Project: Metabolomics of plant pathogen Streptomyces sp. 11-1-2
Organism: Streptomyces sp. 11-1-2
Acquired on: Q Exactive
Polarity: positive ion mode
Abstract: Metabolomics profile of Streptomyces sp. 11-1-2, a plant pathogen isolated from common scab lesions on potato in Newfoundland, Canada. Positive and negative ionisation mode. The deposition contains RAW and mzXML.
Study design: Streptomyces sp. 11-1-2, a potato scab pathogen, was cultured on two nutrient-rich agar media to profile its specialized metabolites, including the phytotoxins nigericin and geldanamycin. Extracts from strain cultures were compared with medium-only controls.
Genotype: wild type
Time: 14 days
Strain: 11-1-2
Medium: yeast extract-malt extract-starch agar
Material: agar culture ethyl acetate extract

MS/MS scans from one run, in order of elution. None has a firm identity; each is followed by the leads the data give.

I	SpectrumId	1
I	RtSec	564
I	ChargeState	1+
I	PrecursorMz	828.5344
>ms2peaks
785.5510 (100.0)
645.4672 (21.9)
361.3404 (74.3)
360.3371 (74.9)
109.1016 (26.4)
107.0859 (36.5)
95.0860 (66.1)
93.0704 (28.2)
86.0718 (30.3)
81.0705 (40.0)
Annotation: By mass alone: 109.1016 C8H13+, 107.0859 C8H11+, 95.0860 C7H11+, 93.0704 C7H9+, 86.0718 C3H8N3+, 81.0705 C6H9+.

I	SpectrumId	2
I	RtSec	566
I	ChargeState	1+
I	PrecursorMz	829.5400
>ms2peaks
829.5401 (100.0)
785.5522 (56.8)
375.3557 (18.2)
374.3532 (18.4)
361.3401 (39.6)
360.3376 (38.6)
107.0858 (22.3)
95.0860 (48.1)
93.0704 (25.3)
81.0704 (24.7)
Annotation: Neutral losses: CO2 to 785.5522. By mass alone: 107.0858 C8H11+, 95.0860 C7H11+, 93.0704 C7H9+, 81.0704 C6H9+.

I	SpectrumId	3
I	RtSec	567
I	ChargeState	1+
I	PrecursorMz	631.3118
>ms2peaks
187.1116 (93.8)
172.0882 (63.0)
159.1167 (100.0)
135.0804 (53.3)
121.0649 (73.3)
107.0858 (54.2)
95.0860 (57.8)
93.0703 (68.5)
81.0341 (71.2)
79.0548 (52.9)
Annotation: By mass alone: 159.1167 C12H15+, 135.0804 C9H11O+, 121.0649 C8H9O+, 107.0858 C8H11+, 95.0860 C7H11+, 93.0703 C7H9+, 81.0341 C5H5O+, 79.0548 C6H7+.

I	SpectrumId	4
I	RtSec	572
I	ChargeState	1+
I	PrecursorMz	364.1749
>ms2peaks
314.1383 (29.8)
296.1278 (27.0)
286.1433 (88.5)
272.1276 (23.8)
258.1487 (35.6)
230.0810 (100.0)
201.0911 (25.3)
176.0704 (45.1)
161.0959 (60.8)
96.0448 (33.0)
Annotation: Likely formula C19H25NO6 ([M+H]+, ion C19H26NO6+). Estimated probability 0.82.
Peaks:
  96.0448: C5H6NO+
  161.0959: C11H13O+
  176.0704: C10H10NO2+
  201.0911: C13H13O2+
  230.0810: C13H12NO3+
  258.1487: C16H20NO2+
  272.1276: C16H18NO3+ (loss of C3H8O3)
  286.1433: C17H20NO3+ (loss of C2H6O3)
  296.1278: C18H18NO3+ (loss of CH8O3)
  314.1383: C18H20NO4+ (loss of CH6O2)

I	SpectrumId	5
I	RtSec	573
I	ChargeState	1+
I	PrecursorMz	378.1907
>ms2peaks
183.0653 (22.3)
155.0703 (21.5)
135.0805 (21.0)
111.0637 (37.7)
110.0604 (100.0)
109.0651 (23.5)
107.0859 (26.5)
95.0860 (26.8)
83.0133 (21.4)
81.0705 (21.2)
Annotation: Tentative composition C20H28NO6+. Estimated probability 0.73.
Peaks:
  81.0705: C6H9+
  83.0133: C4H3O2+
  95.0860: C7H11+
  107.0859: C8H11+
  109.0651: C7H9O+
  110.0604: C6H8NO+
  135.0805: C9H11O+
  155.0703: C8H11O3+
  183.0653: C9H11O4+

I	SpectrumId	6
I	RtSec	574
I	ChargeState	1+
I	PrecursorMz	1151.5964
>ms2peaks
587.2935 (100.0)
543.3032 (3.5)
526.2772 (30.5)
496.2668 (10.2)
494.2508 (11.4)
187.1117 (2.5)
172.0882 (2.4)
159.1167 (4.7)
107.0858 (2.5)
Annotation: Ion formula C58H88N4NaO18+; adduct and structure open. Another ion of the same compound would help confirm this. Some main peaks are unassigned, so the spectrum may be mixed.

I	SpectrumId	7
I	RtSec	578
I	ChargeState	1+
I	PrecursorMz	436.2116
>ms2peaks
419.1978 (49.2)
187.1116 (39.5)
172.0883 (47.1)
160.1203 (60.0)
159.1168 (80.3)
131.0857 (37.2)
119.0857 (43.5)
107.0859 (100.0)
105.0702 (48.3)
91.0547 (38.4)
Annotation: Tentative composition C26H30NO5+. Another ion of the same compound would help confirm this. Estimated probability 0.86.
Peaks:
  91.0547: C7H7+
  105.0702: C8H9+
  107.0859: C8H11+
  119.0857: C9H11+
  131.0857: C10H11+
  159.1168: C12H15+
  172.0883: C12H12O+•
  187.1116: C13H15O+

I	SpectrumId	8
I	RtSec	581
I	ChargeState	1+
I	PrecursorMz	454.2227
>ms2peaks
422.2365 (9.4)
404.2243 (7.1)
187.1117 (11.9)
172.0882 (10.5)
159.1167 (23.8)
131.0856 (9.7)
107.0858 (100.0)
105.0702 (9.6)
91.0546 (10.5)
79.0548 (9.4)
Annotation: Tentative composition C26H32NO6+. Estimated probability 0.77.
Peaks:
  79.0548: C6H7+
  91.0546: C7H7+
  105.0702: C8H9+
  107.0858: C8H11+
  131.0856: C10H11+
  159.1167: C12H15+
  172.0882: C12H12O+•
  187.1117: C13H15O+

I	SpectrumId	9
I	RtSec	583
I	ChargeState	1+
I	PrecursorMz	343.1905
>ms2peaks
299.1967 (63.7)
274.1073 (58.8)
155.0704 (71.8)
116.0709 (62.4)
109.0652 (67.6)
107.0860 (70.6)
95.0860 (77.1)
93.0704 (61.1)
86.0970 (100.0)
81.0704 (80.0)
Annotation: By mass alone: 155.0704 C8H11O3+, 116.0709 C5H10NO2+, 109.0652 C7H9O+, 107.0860 C8H11+, 95.0860 C7H11+, 93.0704 C7H9+, 86.0970 C5H12N+, 81.0704 C6H9+. Possible markers: 86.0970 (leucine or isoleucine immonium).

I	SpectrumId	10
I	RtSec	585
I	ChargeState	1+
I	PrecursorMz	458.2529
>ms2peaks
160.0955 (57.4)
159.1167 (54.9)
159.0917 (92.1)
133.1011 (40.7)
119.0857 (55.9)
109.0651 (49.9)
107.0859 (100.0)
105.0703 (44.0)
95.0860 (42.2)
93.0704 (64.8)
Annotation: By mass alone: 159.1167 C12H15+, 159.0917 C10H11N2+, 133.1011 C10H13+, 119.0857 C9H11+, 109.0651 C7H9O+, 107.0859 C8H11+, 105.0703 C8H9+, 95.0860 C7H11+, 93.0704 C7H9+. Possible markers: 159.0917 (tryptophan immonium).

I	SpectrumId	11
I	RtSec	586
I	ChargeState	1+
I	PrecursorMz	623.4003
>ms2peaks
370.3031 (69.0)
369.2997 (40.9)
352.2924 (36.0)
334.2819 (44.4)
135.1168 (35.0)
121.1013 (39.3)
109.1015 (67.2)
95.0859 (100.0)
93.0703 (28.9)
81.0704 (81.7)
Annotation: By mass alone: 135.1168 C10H15+, 121.1013 C9H13+, 109.1015 C8H13+, 95.0859 C7H11+, 93.0703 C7H9+, 81.0704 C6H9+.

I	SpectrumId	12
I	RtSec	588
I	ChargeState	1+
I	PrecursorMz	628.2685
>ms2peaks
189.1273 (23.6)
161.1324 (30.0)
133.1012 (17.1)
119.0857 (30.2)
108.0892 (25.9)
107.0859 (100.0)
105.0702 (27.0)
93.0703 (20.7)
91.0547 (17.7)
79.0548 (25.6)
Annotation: By mass alone: 161.1324 C12H17+, 133.1012 C10H13+, 119.0857 C9H11+, 107.0859 C8H11+, 105.0702 C8H9+, 93.0703 C7H9+, 91.0547 C7H7+, 79.0548 C6H7+. Possible markers: 91.0547 (benzyl or tropylium). Formula candidates: C32H42N3O8S+ (86% of fragment height).

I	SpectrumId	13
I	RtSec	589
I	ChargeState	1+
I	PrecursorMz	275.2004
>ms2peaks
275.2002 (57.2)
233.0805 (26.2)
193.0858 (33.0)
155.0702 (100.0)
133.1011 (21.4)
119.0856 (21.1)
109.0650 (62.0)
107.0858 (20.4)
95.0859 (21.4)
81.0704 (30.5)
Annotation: Ion formula C18H27O2+; adduct and structure open. Estimated probability 1.00.
Peaks:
  81.0704: C6H9+
  95.0859: C7H11+
  107.0858: C8H11+
  109.0650: C7H9O+
  119.0856: C9H11+
  133.1011: C10H13+
  275.2002: C18H27O2+ precursor

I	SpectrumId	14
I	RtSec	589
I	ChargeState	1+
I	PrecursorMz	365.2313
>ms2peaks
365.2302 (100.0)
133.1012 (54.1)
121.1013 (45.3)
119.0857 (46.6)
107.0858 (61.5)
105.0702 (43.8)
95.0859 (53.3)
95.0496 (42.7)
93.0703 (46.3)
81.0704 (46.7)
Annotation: By mass alone: 133.1012 C10H13+, 121.1013 C9H13+, 119.0857 C9H11+, 107.0858 C8H11+, 105.0702 C8H9+, 95.0859 C7H11+, 95.0496 C6H7O+, 93.0703 C7H9+, 81.0704 C6H9+. Formula candidates: C21H33O5+ (96% of fragment height).

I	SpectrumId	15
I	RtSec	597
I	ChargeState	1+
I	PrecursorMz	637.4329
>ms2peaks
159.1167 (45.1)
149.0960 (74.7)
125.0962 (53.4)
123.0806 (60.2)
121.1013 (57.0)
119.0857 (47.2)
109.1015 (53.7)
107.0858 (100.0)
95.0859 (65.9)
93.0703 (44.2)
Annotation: Tentative composition C36H61O9+. Estimated probability 0.77.
Peaks:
  93.0703: C7H9+
  95.0859: C7H11+
  107.0858: C8H11+
  109.1015: C8H13+
  119.0857: C9H11+
  121.1013: C9H13+
  123.0806: C8H11O+
  125.0962: C8H13O+
  149.0960: C10H13O+
  159.1167: C12H15+

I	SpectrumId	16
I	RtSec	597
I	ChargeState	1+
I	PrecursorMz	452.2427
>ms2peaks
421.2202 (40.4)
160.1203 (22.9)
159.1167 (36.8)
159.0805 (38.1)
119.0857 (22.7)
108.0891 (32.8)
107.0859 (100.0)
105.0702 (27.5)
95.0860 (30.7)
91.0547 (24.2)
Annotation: By mass alone: 159.1167 C12H15+, 119.0857 C9H11+, 107.0859 C8H11+, 105.0702 C8H9+, 95.0860 C7H11+, 91.0547 C7H7+. Possible markers: 91.0547 (benzyl or tropylium).

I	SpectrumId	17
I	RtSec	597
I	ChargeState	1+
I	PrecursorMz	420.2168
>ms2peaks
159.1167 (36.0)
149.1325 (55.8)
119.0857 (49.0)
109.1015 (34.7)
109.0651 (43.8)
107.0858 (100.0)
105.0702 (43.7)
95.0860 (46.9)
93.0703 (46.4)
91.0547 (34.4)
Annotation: Formula candidates: C26H30NO4+ (82% of fragment height). If C26H30NO4+: peaks explained: 159.1167 C12H15+, 149.1325 C11H17+, 119.0857 C9H11+, 109.1015 C8H13+, 109.0651 C7H9O+, 107.0858 C8H11+, 105.0702 C8H9+, 95.0860 C7H11+, 93.0703 C7H9+, 91.0547 C7H7+.

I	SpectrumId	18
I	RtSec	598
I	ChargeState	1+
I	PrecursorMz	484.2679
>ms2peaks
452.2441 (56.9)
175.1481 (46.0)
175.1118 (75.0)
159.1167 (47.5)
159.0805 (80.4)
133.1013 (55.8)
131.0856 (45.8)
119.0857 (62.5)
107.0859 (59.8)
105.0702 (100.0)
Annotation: By mass alone: 159.1167 C12H15+, 159.0805 C11H11O+, 133.1013 C10H13+, 131.0856 C10H11+, 119.0857 C9H11+, 107.0859 C8H11+, 105.0702 C8H9+. Formula candidates: C28H38NO6+ (100% of fragment height). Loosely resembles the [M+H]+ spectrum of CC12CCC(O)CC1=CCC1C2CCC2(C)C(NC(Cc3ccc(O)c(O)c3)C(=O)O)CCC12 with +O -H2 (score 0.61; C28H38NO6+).

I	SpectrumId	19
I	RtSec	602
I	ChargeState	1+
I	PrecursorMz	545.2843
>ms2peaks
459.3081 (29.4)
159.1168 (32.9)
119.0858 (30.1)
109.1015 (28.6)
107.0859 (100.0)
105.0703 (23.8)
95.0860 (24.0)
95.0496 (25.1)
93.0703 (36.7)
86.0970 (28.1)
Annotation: By mass alone: 159.1168 C12H15+, 119.0858 C9H11+, 109.1015 C8H13+, 107.0859 C8H11+, 105.0703 C8H9+, 95.0860 C7H11+, 95.0496 C6H7O+, 93.0703 C7H9+, 86.0970 C5H12N+. Possible markers: 86.0970 (leucine or isoleucine immonium).

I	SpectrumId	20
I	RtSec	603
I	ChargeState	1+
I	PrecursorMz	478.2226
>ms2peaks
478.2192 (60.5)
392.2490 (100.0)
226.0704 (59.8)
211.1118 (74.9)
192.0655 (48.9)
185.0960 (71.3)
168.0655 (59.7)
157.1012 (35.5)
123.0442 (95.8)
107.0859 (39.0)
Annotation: By mass alone: 168.0655 C8H10NO3+, 157.1012 C12H13+, 123.0442 C7H7O2+, 107.0859 C8H11+.

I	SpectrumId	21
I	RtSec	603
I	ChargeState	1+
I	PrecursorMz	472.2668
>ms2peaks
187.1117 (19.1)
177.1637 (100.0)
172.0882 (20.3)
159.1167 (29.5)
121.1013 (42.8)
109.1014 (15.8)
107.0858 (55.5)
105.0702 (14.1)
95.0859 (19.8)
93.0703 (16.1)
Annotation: By mass alone: 159.1167 C12H15+, 121.1013 C9H13+, 109.1014 C8H13+, 107.0858 C8H11+, 105.0702 C8H9+, 95.0859 C7H11+, 93.0703 C7H9+. Formula candidates: C20H43NO9P+ (100% of fragment height); C31H38NOS+ (100% of fragment height).

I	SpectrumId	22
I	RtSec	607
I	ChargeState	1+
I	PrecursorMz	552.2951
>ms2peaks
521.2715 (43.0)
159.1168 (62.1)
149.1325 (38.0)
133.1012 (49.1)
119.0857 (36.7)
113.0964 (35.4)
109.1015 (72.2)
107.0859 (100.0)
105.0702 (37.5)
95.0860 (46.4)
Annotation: Tentative composition C32H42NO7+. This scan alone may not settle the call. Estimated probability 0.75.
Peaks:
  95.0860: C7H11+
  105.0702: C8H9+
  107.0859: C8H11+
  109.1015: C8H13+
  113.0964: C7H13O+
  119.0857: C9H11+
  133.1012: C10H13+
  149.1325: C11H17+
  159.1168: C12H15+

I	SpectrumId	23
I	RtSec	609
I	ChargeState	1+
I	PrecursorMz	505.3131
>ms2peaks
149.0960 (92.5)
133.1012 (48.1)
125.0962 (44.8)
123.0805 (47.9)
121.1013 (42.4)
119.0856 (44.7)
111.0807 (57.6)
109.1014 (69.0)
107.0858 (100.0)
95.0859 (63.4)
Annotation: Likely formula C27H46O7 ([M+Na]+, ion C27H46NaO7+). Estimated probability 0.80.
Peaks:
  95.0859: C7H11+
  107.0858: C8H11+
  109.1014: C8H13+
  111.0807: C7H11O+
  119.0856: C9H11+
  121.1013: C9H13+
  123.0805: C8H11O+
  125.0962: C8H13O+
  133.1012: C10H13+
  149.0960: C10H13O+

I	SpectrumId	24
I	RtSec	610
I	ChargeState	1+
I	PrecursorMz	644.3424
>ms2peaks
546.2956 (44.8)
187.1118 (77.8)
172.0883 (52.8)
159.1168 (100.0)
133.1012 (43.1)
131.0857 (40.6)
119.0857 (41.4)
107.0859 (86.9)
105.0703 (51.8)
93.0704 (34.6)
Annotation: Formula candidates: C35H50NO10+ (91% of fragment height). If C35H50NO10+: peaks explained: 187.1118 C13H15O+, 159.1168 C12H15+, 133.1012 C10H13+, 131.0857 C10H11+, 119.0857 C9H11+, 107.0859 C8H11+, 105.0703 C8H9+, 93.0704 C7H9+. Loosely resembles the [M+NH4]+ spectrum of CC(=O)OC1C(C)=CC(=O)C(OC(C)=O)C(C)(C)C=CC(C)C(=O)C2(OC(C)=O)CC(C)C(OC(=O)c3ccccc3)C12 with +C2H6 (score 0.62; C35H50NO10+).

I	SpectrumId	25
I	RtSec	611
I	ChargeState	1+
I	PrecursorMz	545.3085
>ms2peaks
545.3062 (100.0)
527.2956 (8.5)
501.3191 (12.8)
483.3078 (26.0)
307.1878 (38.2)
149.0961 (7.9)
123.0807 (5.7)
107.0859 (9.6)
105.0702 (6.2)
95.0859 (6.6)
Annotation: Tentative composition C29H46NaO8+. Estimated probability 0.59.
Peaks:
  95.0859: C7H11+
  105.0702: C8H9+
  107.0859: C8H11+
  123.0807: C8H11O+
  149.0961: C10H13O+
  307.1878: C16H28NaO4+
  483.3078: C28H44NaO5+ (loss of CH2O3)
  501.3191: C28H46NaO6+ (loss of CO2)
  545.3062: C29H46NaO8+ precursor

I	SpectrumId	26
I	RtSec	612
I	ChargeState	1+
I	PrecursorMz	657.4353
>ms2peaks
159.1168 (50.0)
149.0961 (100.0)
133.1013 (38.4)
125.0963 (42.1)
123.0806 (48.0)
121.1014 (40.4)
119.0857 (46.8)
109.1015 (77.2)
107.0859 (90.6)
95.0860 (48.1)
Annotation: [M+H]+ of C39H60O8; a weak lead is C=CC=CCCC1OC2CCC3(C)OC4C(O)CC5(C)OC(CCC=C(C)C(C)=CC=O)C(C)CC5OC4CC3OC2CCC1(C)O or something close to it. Estimated probability 0.50.
Candidates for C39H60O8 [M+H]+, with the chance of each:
  C=CC=CCCC1OC2CCC3(C)OC4C(O)CC5(C)OC(CCC=C(C)C(C)=CC=O)C(C)CC5OC4CC3OC2CCC1(C)O, p=14%
  C=CC=CCCC1CC(C)(O)CC2OC3CC4OC5CC(C)C(CCC=C(C)C(C)=CC=O)OC5(C)CC(O)C4OC3(C)CCC2O1, p=10%
  other, p=76%
Peaks:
  95.0860: C7H11+
  107.0859: C8H11+
  109.1015: C8H13+
  119.0857: C9H11+
  121.1014: C9H13+
  123.0806: C8H11O+
  125.0963: C8H13O+
  133.1013: C10H13+
  149.0961: C10H13O+
  159.1168: C12H15+

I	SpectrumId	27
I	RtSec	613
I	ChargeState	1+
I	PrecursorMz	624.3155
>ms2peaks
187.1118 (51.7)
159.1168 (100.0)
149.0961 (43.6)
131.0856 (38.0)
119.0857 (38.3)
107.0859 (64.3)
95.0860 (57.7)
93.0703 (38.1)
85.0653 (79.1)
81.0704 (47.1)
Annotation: By mass alone: 159.1168 C12H15+, 149.0961 C10H13O+, 131.0856 C10H11+, 119.0857 C9H11+, 107.0859 C8H11+, 95.0860 C7H11+, 93.0703 C7H9+, 85.0653 C5H9O+, 81.0704 C6H9+. Formula candidates: C35H46NO9+ (92% of fragment height).

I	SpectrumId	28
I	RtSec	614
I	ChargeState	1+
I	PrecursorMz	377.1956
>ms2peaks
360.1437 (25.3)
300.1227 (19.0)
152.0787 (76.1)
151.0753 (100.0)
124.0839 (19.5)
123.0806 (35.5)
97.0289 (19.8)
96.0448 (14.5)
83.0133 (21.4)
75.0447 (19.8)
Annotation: Likely formula C21H28O6 ([M+H]+, ion C21H29O6+). Estimated probability 0.81.
Peaks:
  75.0447: C3H7O2+
  83.0133: C4H3O2+
  97.0289: C5H5O2+
  123.0806: C8H11O+
  151.0753: C9H11O2+

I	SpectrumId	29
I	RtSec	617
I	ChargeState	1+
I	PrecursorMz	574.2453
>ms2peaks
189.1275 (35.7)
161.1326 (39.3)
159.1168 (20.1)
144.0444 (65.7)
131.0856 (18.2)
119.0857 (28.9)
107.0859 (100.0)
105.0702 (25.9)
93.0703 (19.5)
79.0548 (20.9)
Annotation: By mass alone: 161.1326 C12H17+, 159.1168 C12H15+, 144.0444 C9H6NO+, 131.0856 C10H11+, 119.0857 C9H11+, 107.0859 C8H11+, 105.0702 C8H9+, 93.0703 C7H9+, 79.0548 C6H7+.

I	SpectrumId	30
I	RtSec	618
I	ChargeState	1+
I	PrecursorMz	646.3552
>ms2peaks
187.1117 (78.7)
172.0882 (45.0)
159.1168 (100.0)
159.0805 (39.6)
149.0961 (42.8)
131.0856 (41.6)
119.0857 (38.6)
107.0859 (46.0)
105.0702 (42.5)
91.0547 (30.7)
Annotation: By mass alone: 159.1168 C12H15+, 149.0961 C10H13O+, 131.0856 C10H11+, 119.0857 C9H11+, 107.0859 C8H11+, 105.0702 C8H9+, 91.0547 C7H7+. Possible markers: 91.0547 (benzyl or tropylium).

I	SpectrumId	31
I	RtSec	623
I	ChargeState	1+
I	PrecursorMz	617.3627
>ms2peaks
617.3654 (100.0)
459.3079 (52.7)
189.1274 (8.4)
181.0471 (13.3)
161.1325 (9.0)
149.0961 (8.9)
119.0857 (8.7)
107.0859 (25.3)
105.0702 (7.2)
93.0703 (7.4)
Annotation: By mass alone: 161.1325 C12H17+, 149.0961 C10H13O+, 119.0857 C9H11+, 107.0859 C8H11+, 105.0702 C8H9+, 93.0703 C7H9+.

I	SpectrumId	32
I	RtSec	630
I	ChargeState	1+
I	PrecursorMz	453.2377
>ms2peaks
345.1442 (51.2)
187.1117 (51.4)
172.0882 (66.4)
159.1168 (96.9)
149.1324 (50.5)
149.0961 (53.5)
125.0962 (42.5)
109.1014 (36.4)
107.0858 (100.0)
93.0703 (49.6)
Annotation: Tentative composition C26H33N2O5+. This scan alone may not settle the call. Estimated probability 0.89.
Peaks:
  93.0703: C7H9+
  107.0858: C8H11+
  109.1014: C8H13+
  125.0962: C8H13O+
  149.0961: C10H13O+
  149.1324: C11H17+
  159.1168: C12H15+
  172.0882: C12H12O+•
  187.1117: C13H15O+
  345.1442: C18H21N2O5+

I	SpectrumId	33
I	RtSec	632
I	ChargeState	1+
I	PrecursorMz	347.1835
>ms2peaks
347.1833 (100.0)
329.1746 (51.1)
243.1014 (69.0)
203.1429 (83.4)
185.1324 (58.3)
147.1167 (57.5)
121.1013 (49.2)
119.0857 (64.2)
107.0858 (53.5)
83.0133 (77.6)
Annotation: Neutral losses: H2O to 329.1746. By mass alone: 147.1167 C11H15+, 121.1013 C9H13+, 119.0857 C9H11+, 107.0858 C8H11+, 83.0133 C4H3O2+.

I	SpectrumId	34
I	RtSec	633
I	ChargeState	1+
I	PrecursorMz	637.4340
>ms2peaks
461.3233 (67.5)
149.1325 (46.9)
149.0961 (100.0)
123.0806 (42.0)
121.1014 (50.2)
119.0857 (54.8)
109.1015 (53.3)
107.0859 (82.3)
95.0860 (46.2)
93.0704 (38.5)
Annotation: By mass alone: 149.1325 C11H17+, 149.0961 C10H13O+, 123.0806 C8H11O+, 121.1014 C9H13+, 119.0857 C9H11+, 109.1015 C8H13+, 107.0859 C8H11+, 95.0860 C7H11+, 93.0704 C7H9+.
